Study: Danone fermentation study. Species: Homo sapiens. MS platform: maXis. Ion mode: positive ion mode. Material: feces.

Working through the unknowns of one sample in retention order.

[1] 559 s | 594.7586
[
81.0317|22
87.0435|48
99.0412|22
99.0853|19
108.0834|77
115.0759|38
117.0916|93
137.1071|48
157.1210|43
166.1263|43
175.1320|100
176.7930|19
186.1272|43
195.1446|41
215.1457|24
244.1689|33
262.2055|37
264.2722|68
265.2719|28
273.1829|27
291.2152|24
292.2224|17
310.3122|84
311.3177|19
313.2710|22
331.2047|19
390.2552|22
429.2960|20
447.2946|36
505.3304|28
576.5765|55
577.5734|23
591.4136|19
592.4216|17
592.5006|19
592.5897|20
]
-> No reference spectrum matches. No formula scored well. Fragments with one fitting formula: 137.1071 C8H13N2+, 117.0916 C6H13O2+, 115.0759 C6H11O2+, 87.0435 C4H7O2+.

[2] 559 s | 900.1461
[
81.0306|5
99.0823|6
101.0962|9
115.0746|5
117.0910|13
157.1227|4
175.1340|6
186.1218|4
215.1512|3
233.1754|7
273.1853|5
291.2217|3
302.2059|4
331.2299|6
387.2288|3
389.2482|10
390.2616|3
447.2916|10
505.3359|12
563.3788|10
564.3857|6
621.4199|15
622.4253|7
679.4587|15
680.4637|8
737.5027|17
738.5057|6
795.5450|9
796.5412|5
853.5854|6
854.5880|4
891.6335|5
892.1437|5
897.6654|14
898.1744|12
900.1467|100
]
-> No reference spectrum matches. No formula scored well. Fragments with one fitting formula: 157.1227 C9H17O2+, 117.0910 C6H13O2+, 101.0962 C6H13O+.

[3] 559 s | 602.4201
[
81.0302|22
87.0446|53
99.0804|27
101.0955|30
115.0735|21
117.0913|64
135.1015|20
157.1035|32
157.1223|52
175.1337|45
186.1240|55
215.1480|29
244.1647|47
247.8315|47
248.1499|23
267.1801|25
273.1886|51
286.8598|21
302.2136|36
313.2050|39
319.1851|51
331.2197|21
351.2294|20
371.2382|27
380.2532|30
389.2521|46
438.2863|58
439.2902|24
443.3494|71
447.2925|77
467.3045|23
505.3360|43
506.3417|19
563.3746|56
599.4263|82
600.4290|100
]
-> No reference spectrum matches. No formula scored well. Fragments with one fitting formula: 157.1223 C9H17O2+, 135.1015 C6H15O3+, 117.0913 C6H13O2+, 99.0804 C6H11O+, 87.0446 C4H7O2+.

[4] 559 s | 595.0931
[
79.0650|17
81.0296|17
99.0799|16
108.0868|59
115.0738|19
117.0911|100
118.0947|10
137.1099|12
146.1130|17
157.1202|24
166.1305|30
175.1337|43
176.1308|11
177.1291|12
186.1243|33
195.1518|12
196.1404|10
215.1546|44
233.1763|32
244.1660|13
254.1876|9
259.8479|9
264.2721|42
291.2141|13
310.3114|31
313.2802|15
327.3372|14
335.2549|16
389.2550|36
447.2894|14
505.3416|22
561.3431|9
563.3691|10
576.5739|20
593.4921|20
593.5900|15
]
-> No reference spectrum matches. No formula scored well. Fragments with one fitting formula: 117.0911 C6H13O2+.

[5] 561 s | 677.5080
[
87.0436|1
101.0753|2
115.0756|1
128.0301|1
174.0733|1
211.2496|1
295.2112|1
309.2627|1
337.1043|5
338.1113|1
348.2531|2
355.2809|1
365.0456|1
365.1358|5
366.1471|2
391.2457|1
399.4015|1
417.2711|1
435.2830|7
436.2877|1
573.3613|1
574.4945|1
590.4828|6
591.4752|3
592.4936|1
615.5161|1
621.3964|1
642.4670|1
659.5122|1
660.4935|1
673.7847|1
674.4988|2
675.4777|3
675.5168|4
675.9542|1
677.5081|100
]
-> Best ion formula, uncertain: C37H70N2NaO7+. This scan alone may not settle the call.

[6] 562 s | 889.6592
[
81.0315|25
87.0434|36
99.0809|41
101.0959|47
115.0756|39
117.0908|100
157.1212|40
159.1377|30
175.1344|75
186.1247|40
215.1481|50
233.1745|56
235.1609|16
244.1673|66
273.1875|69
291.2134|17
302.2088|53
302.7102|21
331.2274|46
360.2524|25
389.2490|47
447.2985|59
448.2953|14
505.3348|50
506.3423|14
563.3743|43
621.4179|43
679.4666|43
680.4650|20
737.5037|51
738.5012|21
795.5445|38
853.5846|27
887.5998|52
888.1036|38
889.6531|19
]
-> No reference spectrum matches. No formula scored well. Fragments with one fitting formula: 115.0756 C6H11O2+, 99.0809 C6H11O+, 87.0434 C4H7O2+.

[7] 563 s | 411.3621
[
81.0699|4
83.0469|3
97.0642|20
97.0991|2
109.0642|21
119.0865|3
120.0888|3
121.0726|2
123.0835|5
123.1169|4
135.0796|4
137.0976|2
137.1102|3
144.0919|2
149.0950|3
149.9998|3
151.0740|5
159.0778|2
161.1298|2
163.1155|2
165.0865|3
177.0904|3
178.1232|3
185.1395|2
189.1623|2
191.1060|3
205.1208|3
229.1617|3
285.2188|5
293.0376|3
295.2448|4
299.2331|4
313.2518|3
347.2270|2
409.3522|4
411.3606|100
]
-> Best ion formula, uncertain: C29H47O+. This scan alone may not settle the call.

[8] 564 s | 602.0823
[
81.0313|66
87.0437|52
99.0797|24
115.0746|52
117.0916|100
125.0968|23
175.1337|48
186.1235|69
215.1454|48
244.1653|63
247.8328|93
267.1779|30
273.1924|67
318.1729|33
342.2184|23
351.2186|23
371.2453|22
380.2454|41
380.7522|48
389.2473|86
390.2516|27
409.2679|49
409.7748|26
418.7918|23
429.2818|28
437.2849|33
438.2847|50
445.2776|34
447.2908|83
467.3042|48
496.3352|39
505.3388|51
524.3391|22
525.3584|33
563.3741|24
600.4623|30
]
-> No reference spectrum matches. No formula scored well. Fragments with one fitting formula: 125.0968 C8H13O+, 117.0916 C6H13O2+, 87.0437 C4H7O2+.

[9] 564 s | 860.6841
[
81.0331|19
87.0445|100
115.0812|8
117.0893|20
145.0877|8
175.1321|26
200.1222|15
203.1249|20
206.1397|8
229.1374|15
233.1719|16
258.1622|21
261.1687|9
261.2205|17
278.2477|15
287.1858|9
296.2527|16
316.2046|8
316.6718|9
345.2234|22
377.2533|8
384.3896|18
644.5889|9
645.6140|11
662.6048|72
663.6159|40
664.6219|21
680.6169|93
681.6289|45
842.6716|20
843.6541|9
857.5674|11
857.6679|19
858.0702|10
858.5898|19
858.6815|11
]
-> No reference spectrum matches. No formula scored well. Mass differences fit H2O to 842.6716. Fragments with one fitting formula: 87.0445 C4H7O2+.

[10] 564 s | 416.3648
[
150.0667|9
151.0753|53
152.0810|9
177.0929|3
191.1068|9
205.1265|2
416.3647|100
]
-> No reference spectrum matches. Tentative formulas, best first: C24H51NO2P+ (45% of fragment height).

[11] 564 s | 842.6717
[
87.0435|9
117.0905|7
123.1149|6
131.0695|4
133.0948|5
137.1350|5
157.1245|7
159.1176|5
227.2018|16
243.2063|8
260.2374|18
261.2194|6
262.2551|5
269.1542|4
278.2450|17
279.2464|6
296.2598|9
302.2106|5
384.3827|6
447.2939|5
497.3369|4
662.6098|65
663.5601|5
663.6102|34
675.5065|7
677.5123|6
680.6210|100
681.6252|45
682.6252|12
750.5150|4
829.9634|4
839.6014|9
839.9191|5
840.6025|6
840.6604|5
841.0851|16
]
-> Ion C48H92NO10+, likely [M+H]+ of C48H91NO10; structure open.
Annotated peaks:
m/z 680.6210 C42H82NO5+
m/z 675.5065 C37H71O10+
m/z 663.6102 C46H79O2+
m/z 662.6098 C42H80NO4+
m/z 447.2939 C23H43O8+
m/z 384.3827 C24H50NO2+
m/z 302.2106 C19H28NO2+
m/z 296.2598 C18H34NO2+
m/z 269.1542 C18H21O2+
m/z 260.2374 C18H30N+
m/z 227.2018 C14H27O2+
m/z 159.1176 C12H15+
m/z 131.0695 C6H11O3+
m/z 117.0905 C6H13O2+
m/z 87.0435 C4H7O2+

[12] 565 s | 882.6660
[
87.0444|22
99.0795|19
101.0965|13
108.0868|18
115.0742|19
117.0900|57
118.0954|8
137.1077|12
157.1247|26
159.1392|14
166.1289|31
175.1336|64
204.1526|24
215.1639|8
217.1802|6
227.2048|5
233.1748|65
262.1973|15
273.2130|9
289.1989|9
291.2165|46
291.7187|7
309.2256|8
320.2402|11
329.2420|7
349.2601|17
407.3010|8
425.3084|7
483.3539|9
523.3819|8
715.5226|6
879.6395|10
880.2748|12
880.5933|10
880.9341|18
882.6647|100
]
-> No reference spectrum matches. No formula scored well. Fragments with one fitting formula: 137.1077 C8H13N2+, 101.0965 C6H13O+, 87.0444 C4H7O2+.

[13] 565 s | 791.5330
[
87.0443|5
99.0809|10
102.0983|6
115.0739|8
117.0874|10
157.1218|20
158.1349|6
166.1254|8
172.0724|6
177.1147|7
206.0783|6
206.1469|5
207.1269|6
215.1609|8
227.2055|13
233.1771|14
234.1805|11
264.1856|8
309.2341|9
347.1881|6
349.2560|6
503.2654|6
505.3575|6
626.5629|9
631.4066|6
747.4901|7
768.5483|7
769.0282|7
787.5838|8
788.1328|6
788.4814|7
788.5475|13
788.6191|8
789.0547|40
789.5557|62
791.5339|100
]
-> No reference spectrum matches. No formula scored well. Fragments with one fitting formula: 99.0809 C6H11O+, 87.0443 C4H7O2+.

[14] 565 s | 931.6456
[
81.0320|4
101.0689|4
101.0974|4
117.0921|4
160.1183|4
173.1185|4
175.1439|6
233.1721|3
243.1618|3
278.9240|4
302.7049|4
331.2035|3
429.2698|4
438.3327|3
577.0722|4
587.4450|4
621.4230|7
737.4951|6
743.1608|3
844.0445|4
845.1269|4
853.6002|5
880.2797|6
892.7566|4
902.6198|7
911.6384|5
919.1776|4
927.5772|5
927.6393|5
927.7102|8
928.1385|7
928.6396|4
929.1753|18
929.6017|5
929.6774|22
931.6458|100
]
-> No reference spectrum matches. No formula scored well. Mass differences fit HF to 911.6384, C6H6 to 853.6002.

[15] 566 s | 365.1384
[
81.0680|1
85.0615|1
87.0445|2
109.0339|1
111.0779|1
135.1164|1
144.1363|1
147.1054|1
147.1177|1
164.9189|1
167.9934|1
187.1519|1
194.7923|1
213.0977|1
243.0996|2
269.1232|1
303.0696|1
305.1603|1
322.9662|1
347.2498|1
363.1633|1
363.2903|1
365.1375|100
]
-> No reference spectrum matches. No formula scored well. Fragments with one fitting formula: 147.1177 C11H15+, 135.1164 C10H15+, 87.0445 C4H7O2+.

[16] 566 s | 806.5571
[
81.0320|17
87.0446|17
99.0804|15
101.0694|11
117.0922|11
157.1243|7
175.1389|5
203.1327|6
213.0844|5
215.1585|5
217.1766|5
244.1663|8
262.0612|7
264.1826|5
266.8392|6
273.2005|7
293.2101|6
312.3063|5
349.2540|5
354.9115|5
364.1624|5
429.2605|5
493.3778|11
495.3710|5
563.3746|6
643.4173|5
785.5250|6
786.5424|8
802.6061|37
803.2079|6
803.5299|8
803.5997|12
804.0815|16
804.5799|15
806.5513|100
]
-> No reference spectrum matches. No formula scored well. Fragments with one fitting formula: 99.0804 C6H11O+, 87.0446 C4H7O2+.
